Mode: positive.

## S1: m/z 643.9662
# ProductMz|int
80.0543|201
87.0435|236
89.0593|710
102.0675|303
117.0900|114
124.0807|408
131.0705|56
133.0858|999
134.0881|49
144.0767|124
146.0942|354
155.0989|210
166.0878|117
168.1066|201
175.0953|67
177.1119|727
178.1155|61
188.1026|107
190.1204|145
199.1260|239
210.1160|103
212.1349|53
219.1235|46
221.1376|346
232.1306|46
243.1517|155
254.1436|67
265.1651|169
By mass alone: 131.0705 C6H11O3+, 89.0593 C4H9O2+, 87.0435 C4H7O2+. Commonly read as 89.0593 (polyethylene glycol unit), though other structures fit. It comes off at 278 s.

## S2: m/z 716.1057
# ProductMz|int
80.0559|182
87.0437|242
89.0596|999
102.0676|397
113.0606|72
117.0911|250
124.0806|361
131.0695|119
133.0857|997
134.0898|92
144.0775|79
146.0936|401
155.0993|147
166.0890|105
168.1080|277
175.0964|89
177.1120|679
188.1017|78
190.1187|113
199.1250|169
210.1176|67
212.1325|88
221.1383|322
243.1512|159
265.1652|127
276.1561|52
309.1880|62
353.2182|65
By mass alone: 117.0911 C6H13O2+, 89.0596 C4H9O2+, 87.0437 C4H7O2+. Commonly read as 89.0596 (polyethylene glycol unit), though other structures fit. It comes off at 285 s.

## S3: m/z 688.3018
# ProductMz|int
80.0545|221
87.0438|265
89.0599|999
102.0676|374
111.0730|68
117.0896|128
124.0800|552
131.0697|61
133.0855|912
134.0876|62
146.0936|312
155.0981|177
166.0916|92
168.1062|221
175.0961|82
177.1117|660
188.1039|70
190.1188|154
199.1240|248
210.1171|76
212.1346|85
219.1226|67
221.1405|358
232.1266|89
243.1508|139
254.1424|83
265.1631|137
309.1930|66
By mass alone: 89.0599 C4H9O2+, 87.0438 C4H7O2+. Commonly read as 89.0599 (polyethylene glycol unit), though other structures fit. It comes off at 283 s.

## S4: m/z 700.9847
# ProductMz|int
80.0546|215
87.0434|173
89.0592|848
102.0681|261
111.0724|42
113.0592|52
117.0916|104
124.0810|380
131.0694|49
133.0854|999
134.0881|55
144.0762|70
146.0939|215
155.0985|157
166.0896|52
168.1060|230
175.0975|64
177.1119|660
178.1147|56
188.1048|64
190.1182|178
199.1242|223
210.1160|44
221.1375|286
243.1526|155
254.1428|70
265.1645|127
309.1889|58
By mass alone: 144.0762 C5H10N3O2+, 117.0916 C6H13O2+, 89.0592 C4H9O2+, 87.0434 C4H7O2+. Commonly read as 89.0592 (polyethylene glycol unit), though other structures fit. It comes off at 285 s.

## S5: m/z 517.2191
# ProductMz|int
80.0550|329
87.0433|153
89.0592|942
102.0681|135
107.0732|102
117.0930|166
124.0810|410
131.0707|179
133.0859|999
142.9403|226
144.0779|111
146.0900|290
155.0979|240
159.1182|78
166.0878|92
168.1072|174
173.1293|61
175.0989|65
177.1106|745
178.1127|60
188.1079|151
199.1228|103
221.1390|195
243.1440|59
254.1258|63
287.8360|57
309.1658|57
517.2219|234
By mass alone: 131.0707 C6H11O3+, 89.0592 C4H9O2+, 87.0433 C4H7O2+. Commonly read as 89.0592 (polyethylene glycol unit), though other structures fit. It comes off at 277 s.

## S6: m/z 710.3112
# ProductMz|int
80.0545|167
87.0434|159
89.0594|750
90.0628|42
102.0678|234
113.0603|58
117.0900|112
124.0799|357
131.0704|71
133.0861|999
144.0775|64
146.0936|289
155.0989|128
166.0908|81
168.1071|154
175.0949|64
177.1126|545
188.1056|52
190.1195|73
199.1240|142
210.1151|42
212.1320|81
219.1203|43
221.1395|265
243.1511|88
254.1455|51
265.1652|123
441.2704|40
By mass alone: 131.0704 C6H11O3+, 113.0603 C6H9O2+, 89.0594 C4H9O2+, 87.0434 C4H7O2+. Commonly read as 89.0594 (polyethylene glycol unit), though other structures fit. It comes off at 282 s.

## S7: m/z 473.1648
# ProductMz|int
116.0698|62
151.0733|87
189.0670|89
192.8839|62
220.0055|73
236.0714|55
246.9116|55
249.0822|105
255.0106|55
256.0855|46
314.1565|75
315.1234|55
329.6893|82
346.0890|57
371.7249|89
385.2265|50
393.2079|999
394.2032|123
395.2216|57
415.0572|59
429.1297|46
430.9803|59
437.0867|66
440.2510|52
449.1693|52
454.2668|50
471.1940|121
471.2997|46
Mass differences fit SO3 to 393.2079. By mass alone: 116.0698 C5H10NO2+. It comes off at 147 s.

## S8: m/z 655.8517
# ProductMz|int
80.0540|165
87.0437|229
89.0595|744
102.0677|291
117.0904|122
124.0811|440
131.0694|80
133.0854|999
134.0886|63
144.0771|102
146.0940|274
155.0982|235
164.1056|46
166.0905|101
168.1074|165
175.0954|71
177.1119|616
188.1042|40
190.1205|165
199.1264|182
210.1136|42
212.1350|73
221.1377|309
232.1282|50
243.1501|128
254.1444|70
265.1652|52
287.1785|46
By mass alone: 89.0595 C4H9O2+, 87.0437 C4H7O2+. Commonly read as 89.0595 (polyethylene glycol unit), though other structures fit. It comes off at 284 s.

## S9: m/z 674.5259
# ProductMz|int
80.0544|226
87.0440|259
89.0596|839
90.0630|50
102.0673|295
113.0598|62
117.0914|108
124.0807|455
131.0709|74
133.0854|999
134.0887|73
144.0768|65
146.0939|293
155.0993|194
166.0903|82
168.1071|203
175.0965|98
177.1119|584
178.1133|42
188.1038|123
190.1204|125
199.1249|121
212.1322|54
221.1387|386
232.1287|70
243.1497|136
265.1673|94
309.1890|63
By mass alone: 131.0709 C6H11O3+, 117.0914 C6H13O2+, 113.0598 C6H9O2+, 89.0596 C4H9O2+, 87.0440 C4H7O2+. Commonly read as 89.0596 (polyethylene glycol unit), though other structures fit. It comes off at 284 s.

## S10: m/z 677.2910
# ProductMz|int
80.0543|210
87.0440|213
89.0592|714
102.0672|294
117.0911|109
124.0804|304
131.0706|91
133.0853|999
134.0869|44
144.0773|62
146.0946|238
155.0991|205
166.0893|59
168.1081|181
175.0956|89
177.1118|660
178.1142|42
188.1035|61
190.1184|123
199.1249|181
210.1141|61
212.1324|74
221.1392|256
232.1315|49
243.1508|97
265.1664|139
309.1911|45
By mass alone: 131.0706 C6H11O3+, 117.0911 C6H13O2+, 89.0592 C4H9O2+, 87.0440 C4H7O2+. Commonly read as 89.0592 (polyethylene glycol unit), though other structures fit. It comes off at 281 s.

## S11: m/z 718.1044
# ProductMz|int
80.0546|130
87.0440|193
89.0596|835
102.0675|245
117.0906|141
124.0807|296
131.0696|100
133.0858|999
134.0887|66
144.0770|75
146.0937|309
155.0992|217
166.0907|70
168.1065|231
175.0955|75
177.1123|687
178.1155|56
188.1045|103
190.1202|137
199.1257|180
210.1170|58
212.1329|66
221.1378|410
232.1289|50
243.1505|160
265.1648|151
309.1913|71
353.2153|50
By mass alone: 89.0596 C4H9O2+, 87.0440 C4H7O2+. Commonly read as 89.0596 (polyethylene glycol unit), though other structures fit. It comes off at 275 s.

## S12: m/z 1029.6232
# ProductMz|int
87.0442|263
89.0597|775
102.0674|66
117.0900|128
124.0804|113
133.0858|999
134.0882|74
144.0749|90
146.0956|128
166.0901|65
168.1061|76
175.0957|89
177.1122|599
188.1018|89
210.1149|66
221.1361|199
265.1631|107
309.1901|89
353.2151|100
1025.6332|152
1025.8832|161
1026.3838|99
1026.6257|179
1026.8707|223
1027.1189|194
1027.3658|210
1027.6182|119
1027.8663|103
By mass alone: 146.0956 C10H12N+, 89.0597 C4H9O2+, 87.0442 C4H7O2+. Commonly read as 89.0597 (polyethylene glycol unit), though other structures fit. It comes off at 273 s.

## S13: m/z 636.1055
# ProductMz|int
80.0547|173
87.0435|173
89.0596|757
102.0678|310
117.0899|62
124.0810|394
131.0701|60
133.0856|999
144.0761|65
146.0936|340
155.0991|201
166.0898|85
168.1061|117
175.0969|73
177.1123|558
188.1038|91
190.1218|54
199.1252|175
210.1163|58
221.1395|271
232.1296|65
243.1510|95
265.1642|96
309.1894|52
By mass alone: 144.0761 C5H10N3O2+, 89.0596 C4H9O2+, 87.0435 C4H7O2+. Commonly read as 89.0596 (polyethylene glycol unit), though other structures fit. It comes off at 277 s.

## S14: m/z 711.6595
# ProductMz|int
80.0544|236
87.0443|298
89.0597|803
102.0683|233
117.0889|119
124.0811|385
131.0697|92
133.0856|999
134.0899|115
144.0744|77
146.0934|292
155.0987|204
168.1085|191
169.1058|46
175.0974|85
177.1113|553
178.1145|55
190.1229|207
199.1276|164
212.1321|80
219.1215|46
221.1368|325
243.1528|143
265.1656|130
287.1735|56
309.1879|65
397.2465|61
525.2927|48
By mass alone: 89.0597 C4H9O2+, 87.0443 C4H7O2+. Commonly read as 89.0597 (polyethylene glycol unit), though other structures fit. It comes off at 286 s.

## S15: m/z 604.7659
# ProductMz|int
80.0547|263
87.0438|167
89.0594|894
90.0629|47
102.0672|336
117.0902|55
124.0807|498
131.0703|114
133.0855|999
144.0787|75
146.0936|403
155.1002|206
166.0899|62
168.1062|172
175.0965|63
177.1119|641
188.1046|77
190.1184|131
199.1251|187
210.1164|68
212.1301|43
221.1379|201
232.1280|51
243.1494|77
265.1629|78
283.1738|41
By mass alone: 131.0703 C6H11O3+, 89.0594 C4H9O2+, 87.0438 C4H7O2+. Commonly read as 89.0594 (polyethylene glycol unit), though other structures fit. It comes off at 284 s.

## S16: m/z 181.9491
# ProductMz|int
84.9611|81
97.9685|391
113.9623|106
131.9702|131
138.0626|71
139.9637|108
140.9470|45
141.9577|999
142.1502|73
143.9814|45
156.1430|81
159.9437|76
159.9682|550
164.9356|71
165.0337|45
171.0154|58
Likely inorganic or metal-containing ion. It comes off at 98 s.

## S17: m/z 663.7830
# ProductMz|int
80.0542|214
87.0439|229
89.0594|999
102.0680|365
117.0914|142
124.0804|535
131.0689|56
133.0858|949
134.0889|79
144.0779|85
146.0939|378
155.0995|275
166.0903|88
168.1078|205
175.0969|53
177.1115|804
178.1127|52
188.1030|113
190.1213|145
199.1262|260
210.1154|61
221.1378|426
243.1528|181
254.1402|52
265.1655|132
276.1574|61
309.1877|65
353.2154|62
By mass alone: 117.0914 C6H13O2+, 89.0594 C4H9O2+, 87.0439 C4H7O2+. Commonly read as 89.0594 (polyethylene glycol unit), though other structures fit. It comes off at 281 s.

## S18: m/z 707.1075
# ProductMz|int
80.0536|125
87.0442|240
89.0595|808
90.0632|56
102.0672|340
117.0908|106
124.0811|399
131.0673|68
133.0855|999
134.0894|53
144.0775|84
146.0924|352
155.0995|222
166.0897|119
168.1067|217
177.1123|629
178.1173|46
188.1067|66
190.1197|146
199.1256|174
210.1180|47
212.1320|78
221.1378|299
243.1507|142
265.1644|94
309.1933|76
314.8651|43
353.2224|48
By mass alone: 89.0595 C4H9O2+, 87.0442 C4H7O2+. Commonly read as 89.0595 (polyethylene glycol unit), though other structures fit. It comes off at 286 s.

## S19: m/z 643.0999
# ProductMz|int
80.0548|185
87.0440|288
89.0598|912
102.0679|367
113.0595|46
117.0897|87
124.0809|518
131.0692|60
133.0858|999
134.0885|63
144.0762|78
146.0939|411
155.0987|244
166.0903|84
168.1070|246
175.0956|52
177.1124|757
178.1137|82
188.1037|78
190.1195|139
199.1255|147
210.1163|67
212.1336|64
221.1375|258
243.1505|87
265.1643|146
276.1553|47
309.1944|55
By mass alone: 89.0598 C4H9O2+, 87.0440 C4H7O2+. Commonly read as 89.0598 (polyethylene glycol unit), though other structures fit. It comes off at 285 s.

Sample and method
Organism or sample type: Homo sapiens
Instrument: maXis
Study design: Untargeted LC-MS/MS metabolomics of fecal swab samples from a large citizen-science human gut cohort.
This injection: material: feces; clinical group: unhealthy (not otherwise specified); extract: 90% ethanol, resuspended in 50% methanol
Project: AmericanGut3K dataset
Keywords: Fecal
